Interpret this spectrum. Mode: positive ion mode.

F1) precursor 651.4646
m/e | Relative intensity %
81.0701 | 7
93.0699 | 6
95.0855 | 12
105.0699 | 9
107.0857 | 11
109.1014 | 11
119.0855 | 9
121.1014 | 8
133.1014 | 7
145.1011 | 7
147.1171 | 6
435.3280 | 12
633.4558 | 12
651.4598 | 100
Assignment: Mass differences fit H2O to 633.4558. Small ions: 119.0855 C9H11+, 109.1014 C8H13+, 107.0857 C8H11+, 105.0699 C8H9+, 95.0855 C7H11+, 93.0699 C7H9+, 81.0701 C6H9+. RT 7.8 min.

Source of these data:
Mass spectrometer: Q Exactive
Study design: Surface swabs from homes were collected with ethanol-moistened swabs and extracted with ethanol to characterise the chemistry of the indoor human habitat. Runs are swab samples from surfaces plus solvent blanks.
This injection: run type: blank
Study: Homechem LCMS data
